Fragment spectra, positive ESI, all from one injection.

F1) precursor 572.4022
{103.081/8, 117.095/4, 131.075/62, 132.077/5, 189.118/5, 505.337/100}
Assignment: The ion is C27H58NO11+. This scan alone may not settle the call. Retention time: 330 s.
Peak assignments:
- 505.337: C26H49O9+ (CH9NO2 lost)

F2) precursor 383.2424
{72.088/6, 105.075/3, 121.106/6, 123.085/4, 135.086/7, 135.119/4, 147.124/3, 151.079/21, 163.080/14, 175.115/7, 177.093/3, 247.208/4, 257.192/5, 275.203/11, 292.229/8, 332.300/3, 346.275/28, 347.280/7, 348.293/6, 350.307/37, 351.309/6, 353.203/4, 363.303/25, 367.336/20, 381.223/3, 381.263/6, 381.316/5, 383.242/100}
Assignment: Unknown. Retention time: 324 s.

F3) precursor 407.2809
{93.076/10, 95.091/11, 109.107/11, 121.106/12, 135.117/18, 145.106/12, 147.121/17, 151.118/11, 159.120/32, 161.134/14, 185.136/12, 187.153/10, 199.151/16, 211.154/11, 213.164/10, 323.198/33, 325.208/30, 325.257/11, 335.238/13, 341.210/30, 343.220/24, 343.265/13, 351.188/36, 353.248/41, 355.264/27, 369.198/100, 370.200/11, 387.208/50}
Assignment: C24H39O5+; most likely C24H38O5 as [M+H]+. No structure assigned. Some main peaks are unassigned, so the spectrum may be mixed. Retention time: 327 s.

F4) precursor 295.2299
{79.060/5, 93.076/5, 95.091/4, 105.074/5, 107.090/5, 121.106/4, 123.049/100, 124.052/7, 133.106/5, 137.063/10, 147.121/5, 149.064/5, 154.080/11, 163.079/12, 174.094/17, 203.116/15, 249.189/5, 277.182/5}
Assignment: Tentative composition C18H31O3+. Possibly formed in the source. Some main peaks are unassigned, so the spectrum may be mixed. Retention time: 328 s.

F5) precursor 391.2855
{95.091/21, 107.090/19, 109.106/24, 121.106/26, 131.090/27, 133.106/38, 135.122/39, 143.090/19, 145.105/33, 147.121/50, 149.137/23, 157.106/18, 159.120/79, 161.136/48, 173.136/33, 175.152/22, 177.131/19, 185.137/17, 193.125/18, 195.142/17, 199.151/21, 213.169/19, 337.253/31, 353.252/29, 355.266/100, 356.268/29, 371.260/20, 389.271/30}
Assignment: The ion is C24H39O4+. This scan alone may not settle the call. Some main peaks are unassigned, so the spectrum may be mixed. Retention time: 320 s.

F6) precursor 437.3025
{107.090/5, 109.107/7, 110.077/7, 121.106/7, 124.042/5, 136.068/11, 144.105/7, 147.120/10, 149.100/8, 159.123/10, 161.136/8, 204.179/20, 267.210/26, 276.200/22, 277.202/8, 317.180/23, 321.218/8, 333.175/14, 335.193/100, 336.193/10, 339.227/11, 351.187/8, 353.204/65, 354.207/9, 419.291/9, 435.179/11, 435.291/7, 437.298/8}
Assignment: The ion is C27H42NaO3+. Another ion of the same compound would help confirm this. Some main peaks are unassigned, so the spectrum may be mixed. Retention time: 327 s.

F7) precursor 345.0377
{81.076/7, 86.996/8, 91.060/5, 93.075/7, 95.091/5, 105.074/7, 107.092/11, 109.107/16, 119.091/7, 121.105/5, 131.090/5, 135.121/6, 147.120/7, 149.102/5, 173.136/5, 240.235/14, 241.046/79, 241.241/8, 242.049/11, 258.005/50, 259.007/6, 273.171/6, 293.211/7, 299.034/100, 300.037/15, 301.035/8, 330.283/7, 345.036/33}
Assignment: C16H13N2O3S2+; most likely C16H12N2O3S2 as [M+H]+. No structure assigned. Retention time: 322 s.
Peak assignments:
- 345.036: precursor
- 299.034: C15H11N2OS2+ (CH2O2 lost)
Possible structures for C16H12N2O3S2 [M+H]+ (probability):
- COc1ccc2c(ccc3nc(C4=NC(C(=O)O)CS4)sc32)c1 (in silico): 0.09
- O=C(O)C1CSC(C2=NC3=CC(C=c4cc(O)ccc4=C3)S2)=N1: 0.03
- none of these: 0.88

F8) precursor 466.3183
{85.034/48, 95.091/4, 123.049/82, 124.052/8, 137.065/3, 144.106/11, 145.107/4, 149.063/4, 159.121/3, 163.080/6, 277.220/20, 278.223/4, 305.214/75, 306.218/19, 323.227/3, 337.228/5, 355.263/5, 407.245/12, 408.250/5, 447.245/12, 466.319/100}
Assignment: The ion is C26H44NO6+. Retention time: 316 s.

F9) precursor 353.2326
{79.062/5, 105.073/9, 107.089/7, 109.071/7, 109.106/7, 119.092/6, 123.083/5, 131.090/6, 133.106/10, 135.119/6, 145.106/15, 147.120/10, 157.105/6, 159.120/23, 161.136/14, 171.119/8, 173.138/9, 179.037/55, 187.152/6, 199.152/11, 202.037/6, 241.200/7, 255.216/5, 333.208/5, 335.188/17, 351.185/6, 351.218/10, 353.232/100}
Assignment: Tentative composition C20H33O5+. This scan alone may not settle the call. Some main peaks are unassigned, so the spectrum may be mixed. Retention time: 313 s.

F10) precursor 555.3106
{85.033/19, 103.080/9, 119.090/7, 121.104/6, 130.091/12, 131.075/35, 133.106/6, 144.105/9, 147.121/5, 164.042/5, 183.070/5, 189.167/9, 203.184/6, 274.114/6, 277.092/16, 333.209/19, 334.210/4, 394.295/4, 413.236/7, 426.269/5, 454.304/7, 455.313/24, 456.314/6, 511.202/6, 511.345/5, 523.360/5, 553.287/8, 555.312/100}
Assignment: Losses from the precursor: C5H7NO3 to 426.269. Retention time: 326 s.

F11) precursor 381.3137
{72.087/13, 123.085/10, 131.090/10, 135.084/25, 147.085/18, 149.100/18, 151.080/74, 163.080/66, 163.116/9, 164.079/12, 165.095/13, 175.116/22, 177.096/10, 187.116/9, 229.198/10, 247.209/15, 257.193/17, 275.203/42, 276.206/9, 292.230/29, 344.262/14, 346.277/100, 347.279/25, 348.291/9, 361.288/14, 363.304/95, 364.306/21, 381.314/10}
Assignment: Tentative composition C22H41N2O3+. This scan alone may not settle the call. Some main peaks are unassigned, so the spectrum may be mixed. Retention time: 318 s.

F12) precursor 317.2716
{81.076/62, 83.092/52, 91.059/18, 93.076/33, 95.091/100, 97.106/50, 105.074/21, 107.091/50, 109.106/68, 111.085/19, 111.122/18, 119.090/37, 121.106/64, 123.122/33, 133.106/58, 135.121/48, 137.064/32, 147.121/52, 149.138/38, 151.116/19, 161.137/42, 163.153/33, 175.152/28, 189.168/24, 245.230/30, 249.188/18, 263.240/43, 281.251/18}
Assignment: C18H37O4+; most likely C18H36O4 as [M+H]+. No structure assigned. Some main peaks are unassigned, so the spectrum may be mixed. Retention time: 337 s.

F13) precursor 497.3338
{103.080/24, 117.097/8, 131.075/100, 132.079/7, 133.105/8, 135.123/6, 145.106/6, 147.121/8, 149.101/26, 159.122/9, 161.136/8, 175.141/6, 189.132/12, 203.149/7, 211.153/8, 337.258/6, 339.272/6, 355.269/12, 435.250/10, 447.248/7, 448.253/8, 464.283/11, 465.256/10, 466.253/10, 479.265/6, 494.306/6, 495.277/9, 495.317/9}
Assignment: Tentative composition C24H49O10+. Another ion of the same compound would help confirm this. Some main peaks are unassigned, so the spectrum may be mixed. Retention time: 311 s.

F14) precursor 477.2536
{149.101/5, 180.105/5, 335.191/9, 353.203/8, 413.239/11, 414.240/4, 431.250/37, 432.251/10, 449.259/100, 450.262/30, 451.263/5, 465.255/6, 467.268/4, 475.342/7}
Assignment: Losses from the precursor: CO to 449.259, CH2O2 to 431.250, CH2O2 + H2O to 413.239. Retention time: 334 s.

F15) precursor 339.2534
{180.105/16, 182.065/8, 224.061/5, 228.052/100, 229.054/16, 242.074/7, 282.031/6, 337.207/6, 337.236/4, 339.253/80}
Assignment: The ion is C18H36NaO4+. Another ion of the same compound would help confirm this. Some main peaks are unassigned, so the spectrum may be mixed. Retention time: 336 s.

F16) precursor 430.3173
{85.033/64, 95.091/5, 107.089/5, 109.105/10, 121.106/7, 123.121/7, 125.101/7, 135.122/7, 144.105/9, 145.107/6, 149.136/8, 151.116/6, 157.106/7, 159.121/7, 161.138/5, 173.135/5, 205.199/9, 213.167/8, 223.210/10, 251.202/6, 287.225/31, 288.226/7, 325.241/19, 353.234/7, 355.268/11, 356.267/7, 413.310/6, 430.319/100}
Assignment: Tentative composition C23H44NO6+. This scan alone may not settle the call. Retention time: 324 s.

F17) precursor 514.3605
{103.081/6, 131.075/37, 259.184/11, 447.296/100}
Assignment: Tentative composition C24H52NO10+. This scan alone may not settle the call. Retention time: 310 s.
Peak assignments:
- 447.296: C23H43O8+ (CH9NO2 lost)

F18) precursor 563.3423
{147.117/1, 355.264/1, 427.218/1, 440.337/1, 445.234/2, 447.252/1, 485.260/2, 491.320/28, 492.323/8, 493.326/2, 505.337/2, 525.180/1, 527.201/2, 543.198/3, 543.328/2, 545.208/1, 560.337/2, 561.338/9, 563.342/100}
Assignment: Tentative composition C27H51N2O8S+. This scan alone may not settle the call. Retention time: 314 s.
Peak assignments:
- 563.342: precursor
- 505.337: C25H49N2O6S+ (C2H2O2 lost)
- 485.260: C25H41O7S+ (C2H10N2O lost)
- 447.252: C21H39N2O6S+
- 440.337: C25H46NO5+
- 427.218: C17H35N2O8S+
- 147.117: C11H15+
Possible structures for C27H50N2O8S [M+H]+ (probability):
- C[N+](C)(C)CC(CC(=O)[O-])OC(=O)CCCCCCCC=CCCCCCCCC(=O)NCCS(=O)(=O)O (in silico): 0.12
- none of these: 0.88

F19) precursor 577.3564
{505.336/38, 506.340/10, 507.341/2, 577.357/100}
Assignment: C27H54NaO11+; most likely C27H54O11 as [M+Na]+. No structure assigned. Likely class: Organooxygen compounds. Another ion of the same compound would help confirm this. Retention time: 326 s.

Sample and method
Organism or sample type: Mus musculus
Mass spectrometer: impact
Sample: material: feces; time: day 28 post-infection; infection phase: post; extract: 50% methanol; method: LC-MS C18 positive ESI, maXis Impact; treatment: Trypanosoma cruzi infection (CL+Luc); latitude and longitude as deposited: 32.84 N, 117.26 W; health: Chagas disease (infected)
MassIVE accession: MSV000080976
